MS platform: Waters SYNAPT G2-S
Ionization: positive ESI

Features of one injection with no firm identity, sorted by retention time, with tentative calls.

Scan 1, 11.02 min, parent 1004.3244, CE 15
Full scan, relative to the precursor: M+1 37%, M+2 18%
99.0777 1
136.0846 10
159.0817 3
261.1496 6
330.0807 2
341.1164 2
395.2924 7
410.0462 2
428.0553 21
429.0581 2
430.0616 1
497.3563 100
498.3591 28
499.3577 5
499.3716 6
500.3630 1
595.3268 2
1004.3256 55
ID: Composition C37H65N7O17P3S+; not identified further. A better scan would help confirm this.

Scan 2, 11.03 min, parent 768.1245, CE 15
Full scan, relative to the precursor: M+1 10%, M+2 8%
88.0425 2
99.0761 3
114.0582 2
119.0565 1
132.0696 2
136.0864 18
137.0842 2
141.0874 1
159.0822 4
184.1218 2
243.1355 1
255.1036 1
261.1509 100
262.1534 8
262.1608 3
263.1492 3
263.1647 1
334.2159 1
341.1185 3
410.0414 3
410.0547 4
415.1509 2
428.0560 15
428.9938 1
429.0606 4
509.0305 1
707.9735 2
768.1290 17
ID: Likely Coenzyme a, CC(C)(COP(=O)(O)OP(=O)(O)OCC1OC(n2cnc3c(N)ncnc32)C(O)C1OP(=O)(O)O)C(O)C(=O)NCCC(=O)NCCS (C21H36N7O16P3S, [M+H]+). A better scan would help confirm this.
Possible structures for C21H36N7O16P3S [M+H]+ (probability): Coenzyme a, CC(C)(COP(=O)(O)OP(=O)(O)OCC1OC(n2cnc3c(N)ncnc32)C(O)C1OP(=O)(O)O)C(O)C(=O)NCCC(=O)NCCS, p=71%; CC(C)(COP(=O)(O)OP(=O)(O)OCC1OC(n2cnc3c(N)ncnc32)C(OP(=O)(O)O)C1O)C(O)C(=O)NCCC(=O)NCCS, p=8%; CC(C)(COP(=O)(OCC1OC(n2cnc3c(N)ncnc32)C(O)C1OP(=O)(O)O)OP(=O)(O)O)C(O)C(=O)NCCC(=O)NCCS, p=5%; CC(C)(CC(O)C(=O)NCCC(=O)NCCS)OP(=O)(O)OP(=O)(O)OCC1OC(n2cnc3c(N)ncnc32)C(O)C1OP(=O)(O)O, p=4%; none of these, p=12%

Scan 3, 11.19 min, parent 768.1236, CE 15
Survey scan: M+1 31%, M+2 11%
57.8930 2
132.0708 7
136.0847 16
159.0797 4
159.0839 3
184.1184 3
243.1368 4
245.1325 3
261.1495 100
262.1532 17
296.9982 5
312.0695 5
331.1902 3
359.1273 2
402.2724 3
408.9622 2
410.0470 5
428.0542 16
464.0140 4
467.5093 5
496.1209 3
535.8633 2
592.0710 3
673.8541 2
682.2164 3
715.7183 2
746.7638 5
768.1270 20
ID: Likely Coenzyme a, CC(C)(COP(=O)(O)OP(=O)(O)OCC1OC(n2cnc3c(N)ncnc32)C(O)C1OP(=O)(O)O)C(O)C(=O)NCCC(=O)NCCS (C21H36N7O16P3S, [M+H]+). A better scan would help confirm this.
Possible structures for C21H36N7O16P3S [M+H]+ (probability): Coenzyme a, CC(C)(COP(=O)(O)OP(=O)(O)OCC1OC(n2cnc3c(N)ncnc32)C(O)C1OP(=O)(O)O)C(O)C(=O)NCCC(=O)NCCS, p=71%; CC(C)(COP(=O)(O)OP(=O)(O)OCC1OC(n2cnc3c(N)ncnc32)C(OP(=O)(O)O)C1O)C(O)C(=O)NCCC(=O)NCCS, p=10%; CC(C)(CC(O)C(=O)NCCC(=O)NCCS)OP(=O)(O)OP(=O)(O)OCC1OC(n2cnc3c(N)ncnc32)C(O)C1OP(=O)(O)O, p=5%; CC(C)(COP(=O)(OCC1OC(n2cnc3c(N)ncnc32)C(O)C1OP(=O)(O)O)OP(=O)(O)O)C(O)C(=O)NCCC(=O)NCCS, p=4%; none of these, p=10%

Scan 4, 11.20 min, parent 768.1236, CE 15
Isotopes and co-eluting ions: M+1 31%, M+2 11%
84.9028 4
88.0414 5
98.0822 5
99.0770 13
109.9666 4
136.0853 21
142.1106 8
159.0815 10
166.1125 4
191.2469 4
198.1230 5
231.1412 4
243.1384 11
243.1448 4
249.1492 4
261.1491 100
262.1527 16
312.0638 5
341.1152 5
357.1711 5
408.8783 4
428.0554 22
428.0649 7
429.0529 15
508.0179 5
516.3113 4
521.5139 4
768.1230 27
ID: Likely Coenzyme a, CC(C)(COP(=O)(O)OP(=O)(O)OCC1OC(n2cnc3c(N)ncnc32)C(O)C1OP(=O)(O)O)C(O)C(=O)NCCC(=O)NCCS (C21H36N7O16P3S, [M+H]+). Likely class: Purine nucleotides. A better scan would help confirm this.
Possible structures for C21H36N7O16P3S [M+H]+ (probability): Coenzyme a, CC(C)(COP(=O)(O)OP(=O)(O)OCC1OC(n2cnc3c(N)ncnc32)C(O)C1OP(=O)(O)O)C(O)C(=O)NCCC(=O)NCCS, p=71%; CC(C)(COP(=O)(O)OP(=O)(O)OCC1OC(n2cnc3c(N)ncnc32)C(OP(=O)(O)O)C1O)C(O)C(=O)NCCC(=O)NCCS, p=9%; CC(C)(COP(=O)(OCC1OC(n2cnc3c(N)ncnc32)C(O)C1OP(=O)(O)O)OP(=O)(O)O)C(O)C(=O)NCCC(=O)NCCS, p=3%; CC(C)(CC(O)C(=O)NCCC(=O)NCCS)OP(=O)(O)OP(=O)(O)OCC1OC(n2cnc3c(N)ncnc32)C(O)C1OP(=O)(O)O, p=3%; none of these, p=14%

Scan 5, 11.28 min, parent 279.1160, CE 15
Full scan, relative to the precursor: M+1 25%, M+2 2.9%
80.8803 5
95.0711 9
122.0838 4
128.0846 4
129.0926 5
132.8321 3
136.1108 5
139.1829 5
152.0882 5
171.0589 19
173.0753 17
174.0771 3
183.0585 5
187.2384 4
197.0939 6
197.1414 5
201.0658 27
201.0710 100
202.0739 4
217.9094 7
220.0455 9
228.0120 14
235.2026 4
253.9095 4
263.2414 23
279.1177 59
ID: Losses from the precursor: C6H6 to 201.0710. Formula candidates: C14H19N2O2S+ (score 0.21, explains 58%).

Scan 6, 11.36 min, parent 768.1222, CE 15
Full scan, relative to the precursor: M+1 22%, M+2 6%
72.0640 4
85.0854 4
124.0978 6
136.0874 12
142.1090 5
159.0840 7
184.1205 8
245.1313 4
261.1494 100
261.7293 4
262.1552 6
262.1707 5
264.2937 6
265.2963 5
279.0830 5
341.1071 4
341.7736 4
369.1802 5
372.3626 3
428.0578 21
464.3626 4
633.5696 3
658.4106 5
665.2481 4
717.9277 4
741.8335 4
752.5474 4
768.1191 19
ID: Main product ions: 159.0840 C8H15OS+, 142.1090 C5H12N5+. Ion formula probably C21H37N7O16P3S+.
Possible structures for C21H36N7O16P3S [M+H]+ (probability): Coenzyme a, CC(C)(COP(=O)(O)OP(=O)(O)OCC1OC(n2cnc3c(N)ncnc32)C(O)C1OP(=O)(O)O)C(O)C(=O)NCCC(=O)NCCS, p=30%; none of these, p=70%

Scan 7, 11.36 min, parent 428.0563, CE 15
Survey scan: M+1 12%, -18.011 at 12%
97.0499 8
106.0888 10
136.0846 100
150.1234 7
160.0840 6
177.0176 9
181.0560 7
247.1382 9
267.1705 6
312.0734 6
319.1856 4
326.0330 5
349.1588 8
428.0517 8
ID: Not annotated.

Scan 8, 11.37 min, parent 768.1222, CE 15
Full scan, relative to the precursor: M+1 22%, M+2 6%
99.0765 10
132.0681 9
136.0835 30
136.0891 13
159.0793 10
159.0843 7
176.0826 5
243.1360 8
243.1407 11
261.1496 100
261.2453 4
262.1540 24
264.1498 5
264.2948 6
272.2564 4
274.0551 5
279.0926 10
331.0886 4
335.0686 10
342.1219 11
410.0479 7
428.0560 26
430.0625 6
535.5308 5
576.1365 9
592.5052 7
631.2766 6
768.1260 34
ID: Likely Coenzyme a, CC(C)(COP(=O)(O)OP(=O)(O)OCC1OC(n2cnc3c(N)ncnc32)C(O)C1OP(=O)(O)O)C(O)C(=O)NCCC(=O)NCCS (C21H36N7O16P3S, [M+H]+). Likely class: Purine nucleotides. A better scan would help confirm this.
Possible structures for C21H36N7O16P3S [M+H]+ (probability): Coenzyme a, CC(C)(COP(=O)(O)OP(=O)(O)OCC1OC(n2cnc3c(N)ncnc32)C(O)C1OP(=O)(O)O)C(O)C(=O)NCCC(=O)NCCS, p=73%; CC(C)(COP(=O)(O)OP(=O)(O)OCC1OC(n2cnc3c(N)ncnc32)C(OP(=O)(O)O)C1O)C(O)C(=O)NCCC(=O)NCCS, p=10%; CC(C)(CC(O)C(=O)NCCC(=O)NCCS)OP(=O)(O)OP(=O)(O)OCC1OC(n2cnc3c(N)ncnc32)C(O)C1OP(=O)(O)O, p=5%; CC(C)(COP(=O)(OCC1OC(n2cnc3c(N)ncnc32)C(O)C1OP(=O)(O)O)OP(=O)(O)O)C(O)C(=O)NCCC(=O)NCCS, p=4%; none of these, p=8%

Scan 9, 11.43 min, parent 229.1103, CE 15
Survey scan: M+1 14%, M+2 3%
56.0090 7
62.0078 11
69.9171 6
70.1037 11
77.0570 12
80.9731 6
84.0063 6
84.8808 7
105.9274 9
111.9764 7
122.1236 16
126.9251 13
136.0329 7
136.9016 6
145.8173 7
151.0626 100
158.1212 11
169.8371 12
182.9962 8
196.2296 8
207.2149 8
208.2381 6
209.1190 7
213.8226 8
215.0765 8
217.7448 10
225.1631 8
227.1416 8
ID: Losses from the precursor: C6H6 to 151.0626.

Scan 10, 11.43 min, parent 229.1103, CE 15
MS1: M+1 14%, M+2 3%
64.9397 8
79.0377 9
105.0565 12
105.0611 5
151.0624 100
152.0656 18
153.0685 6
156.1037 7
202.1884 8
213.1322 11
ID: Losses from the precursor: C6H6 to 151.0624.

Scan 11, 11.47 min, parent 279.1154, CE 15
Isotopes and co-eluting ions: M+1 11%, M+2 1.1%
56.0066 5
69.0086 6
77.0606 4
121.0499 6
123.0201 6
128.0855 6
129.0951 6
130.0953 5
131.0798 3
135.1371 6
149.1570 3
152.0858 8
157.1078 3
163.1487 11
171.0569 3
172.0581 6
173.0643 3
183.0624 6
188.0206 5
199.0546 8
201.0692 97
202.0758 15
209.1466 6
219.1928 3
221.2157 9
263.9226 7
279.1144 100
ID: Losses from the precursor: C6H6 to 201.0692.

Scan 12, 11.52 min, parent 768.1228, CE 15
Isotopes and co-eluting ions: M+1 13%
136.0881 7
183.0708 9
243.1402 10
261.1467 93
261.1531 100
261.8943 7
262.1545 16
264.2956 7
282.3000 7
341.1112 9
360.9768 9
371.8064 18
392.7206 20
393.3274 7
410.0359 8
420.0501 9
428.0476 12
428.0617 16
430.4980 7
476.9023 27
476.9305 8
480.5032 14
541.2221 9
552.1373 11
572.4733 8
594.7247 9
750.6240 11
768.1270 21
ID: Tentatively Coenzyme a, CC(C)(COP(=O)(O)OP(=O)(O)OCC1OC(n2cnc3c(N)ncnc32)C(O)C1OP(=O)(O)O)C(O)C(=O)NCCC(=O)NCCS (C21H36N7O16P3S, [M+H]+). A better scan would help confirm this.
Possible structures for C21H36N7O16P3S [M+H]+ (probability): Coenzyme a, CC(C)(COP(=O)(O)OP(=O)(O)OCC1OC(n2cnc3c(N)ncnc32)C(O)C1OP(=O)(O)O)C(O)C(=O)NCCC(=O)NCCS, p=54%; none of these, p=46%

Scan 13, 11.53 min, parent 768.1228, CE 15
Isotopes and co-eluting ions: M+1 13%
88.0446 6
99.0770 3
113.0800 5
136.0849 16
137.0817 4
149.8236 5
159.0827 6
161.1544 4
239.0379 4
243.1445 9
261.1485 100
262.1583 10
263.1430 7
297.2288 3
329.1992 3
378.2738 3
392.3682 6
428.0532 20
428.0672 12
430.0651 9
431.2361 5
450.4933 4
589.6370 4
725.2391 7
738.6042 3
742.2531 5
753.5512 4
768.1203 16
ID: Fragment formulas: 161.1544 C9H21O2+, 159.0827 C8H15OS+, 136.0849 C7H10N3+, 113.0800 C4H9N4+. Tentatively Coenzyme a, CC(C)(COP(=O)(O)OP(=O)(O)OCC1OC(n2cnc3c(N)ncnc32)C(O)C1OP(=O)(O)O)C(O)C(=O)NCCC(=O)NCCS (C21H36N7O16P3S, [M+H]+).
Possible structures for C21H36N7O16P3S [M+H]+ (probability): Coenzyme a, CC(C)(COP(=O)(O)OP(=O)(O)OCC1OC(n2cnc3c(N)ncnc32)C(O)C1OP(=O)(O)O)C(O)C(=O)NCCC(=O)NCCS, p=58%; none of these, p=42%

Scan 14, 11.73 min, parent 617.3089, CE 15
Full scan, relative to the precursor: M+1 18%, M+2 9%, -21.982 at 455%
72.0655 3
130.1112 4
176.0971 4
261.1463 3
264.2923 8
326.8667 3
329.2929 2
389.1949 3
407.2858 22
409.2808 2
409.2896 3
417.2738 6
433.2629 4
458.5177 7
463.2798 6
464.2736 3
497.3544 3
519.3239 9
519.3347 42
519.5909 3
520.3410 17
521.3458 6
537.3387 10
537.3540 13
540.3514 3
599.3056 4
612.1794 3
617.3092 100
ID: Losses from the precursor: SO3 to 537.3540, HPO3 to 537.3387, H3PO4 to 519.3347.

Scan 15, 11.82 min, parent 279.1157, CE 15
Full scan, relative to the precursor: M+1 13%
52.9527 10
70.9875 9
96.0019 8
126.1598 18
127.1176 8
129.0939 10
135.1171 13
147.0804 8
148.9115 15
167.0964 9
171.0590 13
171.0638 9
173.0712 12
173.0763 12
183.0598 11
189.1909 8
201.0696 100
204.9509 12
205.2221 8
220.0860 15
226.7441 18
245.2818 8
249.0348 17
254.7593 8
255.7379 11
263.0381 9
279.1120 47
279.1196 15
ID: Losses from the precursor: C6H6 to 201.0696.

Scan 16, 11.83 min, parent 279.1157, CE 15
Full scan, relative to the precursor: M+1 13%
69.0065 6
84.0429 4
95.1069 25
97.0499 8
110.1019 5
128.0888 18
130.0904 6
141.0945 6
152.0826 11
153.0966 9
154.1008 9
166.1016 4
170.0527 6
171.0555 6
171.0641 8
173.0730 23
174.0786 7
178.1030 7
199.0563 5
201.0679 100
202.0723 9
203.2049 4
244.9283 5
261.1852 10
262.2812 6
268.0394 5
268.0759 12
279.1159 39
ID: Losses from the precursor: C6H6 to 201.0679.

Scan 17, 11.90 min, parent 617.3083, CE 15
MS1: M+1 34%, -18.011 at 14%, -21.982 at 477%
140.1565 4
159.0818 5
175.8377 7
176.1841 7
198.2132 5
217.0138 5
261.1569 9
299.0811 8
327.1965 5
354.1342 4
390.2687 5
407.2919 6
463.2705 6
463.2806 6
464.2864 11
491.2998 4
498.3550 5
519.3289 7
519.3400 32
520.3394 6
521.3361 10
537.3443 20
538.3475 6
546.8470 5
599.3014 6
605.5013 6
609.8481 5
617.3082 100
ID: Losses from the precursor: H2O to 599.3014, H3PO4 to 519.3289.

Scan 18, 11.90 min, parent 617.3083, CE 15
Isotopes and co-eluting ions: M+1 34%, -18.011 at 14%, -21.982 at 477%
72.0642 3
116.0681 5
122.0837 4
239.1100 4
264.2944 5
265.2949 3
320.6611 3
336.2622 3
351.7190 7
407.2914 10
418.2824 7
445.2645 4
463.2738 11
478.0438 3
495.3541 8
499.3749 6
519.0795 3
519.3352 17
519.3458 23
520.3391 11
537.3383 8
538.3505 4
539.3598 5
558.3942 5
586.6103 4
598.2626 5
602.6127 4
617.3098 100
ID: Losses from the precursor: HPO3 to 537.3383, H3PO4 to 519.3352.

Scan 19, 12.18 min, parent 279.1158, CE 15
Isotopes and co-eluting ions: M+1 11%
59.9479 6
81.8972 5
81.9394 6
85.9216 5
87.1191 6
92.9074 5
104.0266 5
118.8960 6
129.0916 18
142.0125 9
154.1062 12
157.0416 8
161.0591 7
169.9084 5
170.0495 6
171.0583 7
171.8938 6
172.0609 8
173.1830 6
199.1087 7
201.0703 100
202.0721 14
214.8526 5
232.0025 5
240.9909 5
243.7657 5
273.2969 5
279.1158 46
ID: Losses from the precursor: C6H6 to 201.0703. Formula candidates: C14H19N2O2S+ (score 0.18, explains 55%).
